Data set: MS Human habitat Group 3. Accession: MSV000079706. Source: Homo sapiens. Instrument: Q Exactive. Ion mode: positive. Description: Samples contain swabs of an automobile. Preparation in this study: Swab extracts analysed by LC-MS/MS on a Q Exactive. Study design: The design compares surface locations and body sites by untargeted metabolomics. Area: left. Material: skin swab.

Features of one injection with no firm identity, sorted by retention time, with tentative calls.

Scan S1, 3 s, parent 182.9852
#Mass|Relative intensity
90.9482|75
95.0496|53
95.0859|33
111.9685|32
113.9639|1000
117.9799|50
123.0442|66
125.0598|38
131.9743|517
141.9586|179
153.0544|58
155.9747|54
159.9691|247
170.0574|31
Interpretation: Likely inorganic or metal-containing ion. Confidence 0.80.

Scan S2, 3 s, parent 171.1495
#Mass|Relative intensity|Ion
79.0555|24|
83.0861|173|C6H11+
89.0714|723|C3H9N2O+
95.0865|38|C7H11+
99.0454|44|
107.0869|53|
111.0446|115|
116.9734|24|
131.9744|77|
139.0390|162|
147.9710|67|
149.9420|47|
165.9817|25|
171.1490|1000|precursor
Interpretation: Likely formula C9H18N2O ([M+H]+, ion C9H19N2O+). Confidence 0.88.
Chance of each structure for C9H18N2O [M+H]+: 3-Cyclohexyl-1,1-dimethylurea, CN(C)C(=O)NC1CCCCC1 (24%); 1-Cyclohexyl-3-ethylurea, CCNC(=O)NC1CCCCC1 (5%); not listed (71%)

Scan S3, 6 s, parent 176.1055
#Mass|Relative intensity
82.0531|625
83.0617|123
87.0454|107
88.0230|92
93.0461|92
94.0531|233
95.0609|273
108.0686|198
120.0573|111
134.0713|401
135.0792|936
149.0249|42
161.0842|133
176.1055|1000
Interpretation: Fragments with one fitting formula: 134.0713 C7H8N3+. Formula: undetermined. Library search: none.

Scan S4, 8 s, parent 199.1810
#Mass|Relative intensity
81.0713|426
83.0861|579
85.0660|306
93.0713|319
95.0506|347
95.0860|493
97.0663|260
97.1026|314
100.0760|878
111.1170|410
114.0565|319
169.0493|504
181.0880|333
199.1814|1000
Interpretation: Best ion formula, uncertain: C11H23N2O+. The call may need more than this one scan.

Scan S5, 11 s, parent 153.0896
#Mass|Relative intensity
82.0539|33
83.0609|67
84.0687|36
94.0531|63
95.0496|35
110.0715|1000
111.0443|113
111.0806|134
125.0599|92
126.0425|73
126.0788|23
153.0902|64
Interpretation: Likely formula C9H12O2 ([M+H]+, ion C9H13O2+).

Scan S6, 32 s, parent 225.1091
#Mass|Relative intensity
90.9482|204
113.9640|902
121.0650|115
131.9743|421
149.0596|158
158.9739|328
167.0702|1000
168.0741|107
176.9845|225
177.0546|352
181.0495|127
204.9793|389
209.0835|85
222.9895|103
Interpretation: Best ion formula, uncertain: C10H18NaO4+. This scan alone may not settle the call. Much of the strong signal is not assigned to this ion.

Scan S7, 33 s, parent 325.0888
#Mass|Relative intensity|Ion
85.0290|71|C4H5O2+
97.0296|22|
99.0450|26|
104.1075|87|
123.0455|41|
150.0680|59|
176.0837|22|
184.0736|102|C9H12O4+•
192.0766|1000|
193.0800|195|
194.0591|49|
194.0951|60|
325.0889|927|precursor
Interpretation: Best ion formula, uncertain: C13H18NaO8+. This scan alone may not settle the call. Confidence 0.84.

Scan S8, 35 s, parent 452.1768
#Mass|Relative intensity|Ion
85.0297|267|
87.0454|110|
97.0288|259|C5H5O2+
109.0288|214|C6H5O2+
115.0392|302|C5H7O3+
123.0442|193|C7H7O2+
133.0496|246|C5H9O4+
139.0390|448|C7H7O3+
141.0546|549|C7H9O3+
145.0509|99|
165.0568|141|C12H7N+•
237.0794|144|C15H11NO2+•
271.1186|1000|C13H19O6+
272.1219|405|
Interpretation: [M+NH4]+ of C18H26O12; a weak lead is COc1cc(OC2OC(COC3OCC(O)(CO)C3O)C(O)C(O)C2O)ccc1O or something close to it. Confidence 0.51.

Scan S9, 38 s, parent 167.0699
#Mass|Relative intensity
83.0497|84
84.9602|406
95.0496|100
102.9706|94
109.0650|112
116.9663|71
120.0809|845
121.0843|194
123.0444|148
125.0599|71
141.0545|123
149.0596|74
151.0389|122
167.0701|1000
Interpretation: Fragments with one fitting formula: 141.0545 C7H9O3+, 125.0599 C7H9O2+, 123.0444 C7H7O2+, 109.0650 C7H9O+, 95.0496 C6H7O+, 83.0497 C5H7O+. Formula: undetermined. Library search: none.

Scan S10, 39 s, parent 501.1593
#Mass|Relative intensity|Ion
107.0284|15|
109.0664|16|
137.0618|103|
206.0567|37|C11H10O4+•
207.0648|25|C11H11O4+
253.0688|32|C10H14NaO6+
266.1775|15|
294.9872|15|
317.0839|171|C11H18NaO9+
318.0927|20|
337.7647|16|
369.1233|21|
460.4102|18|
501.1574|1000|precursor
Interpretation: Best ion formula, uncertain: C20H30NaO13+. This scan alone may not settle the call. Confidence 0.74.

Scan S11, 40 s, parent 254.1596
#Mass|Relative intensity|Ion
87.0446|388|C4H7O2+
89.0602|168|C4H9O2+
103.0394|323|C4H7O3+
103.0768|90|
107.0717|67|
133.0861|84|
163.0963|771|C7H15O4+
164.1022|75|
191.0912|290|C8H15O5+
209.1018|1000|C8H17O6+
210.1053|97|
230.9981|60|
239.1527|64|
254.1633|81|
Interpretation: Likely formula C10H20O6 ([M+NH4]+, ion C10H24NO6+). Confidence 0.80.

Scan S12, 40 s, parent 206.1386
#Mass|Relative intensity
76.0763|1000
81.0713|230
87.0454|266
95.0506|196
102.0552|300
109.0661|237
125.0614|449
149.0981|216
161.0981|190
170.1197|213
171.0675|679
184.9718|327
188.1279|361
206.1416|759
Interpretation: Neutral losses: H2O to 188.1279. Fragments with one fitting formula: 102.0552 C4H8NO2+, 76.0763 C3H10NO+. Formula: undetermined. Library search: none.

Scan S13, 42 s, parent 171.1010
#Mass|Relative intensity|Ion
81.0705|322|C6H9+
83.0862|252|C6H11+
89.0714|686|
95.0496|397|C6H7O+
97.0653|243|C6H9O+
109.0651|318|C7H9O+
111.0444|448|C6H7O2+
111.0808|502|C7H11O+
125.0599|425|C7H9O2+
125.9612|241|
130.9664|326|
139.0388|368|
148.9770|1000|
153.0910|499|C9H13O2+
Interpretation: Likely formula C9H14O3 ([M+H]+, ion C9H15O3+). Confidence 0.98.

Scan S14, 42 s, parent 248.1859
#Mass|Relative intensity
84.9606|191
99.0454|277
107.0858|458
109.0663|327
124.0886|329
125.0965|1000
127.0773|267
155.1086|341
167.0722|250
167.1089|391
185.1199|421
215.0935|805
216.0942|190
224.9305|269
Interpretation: Best ion formula, uncertain: C12H26NO4+. This scan alone may not settle the call. Much of the strong signal is not assigned to this ion.

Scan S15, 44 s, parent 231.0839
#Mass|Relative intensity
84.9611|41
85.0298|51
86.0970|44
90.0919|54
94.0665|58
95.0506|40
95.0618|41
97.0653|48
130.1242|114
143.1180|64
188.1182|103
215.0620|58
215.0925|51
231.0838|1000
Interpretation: Formula: undetermined. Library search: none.
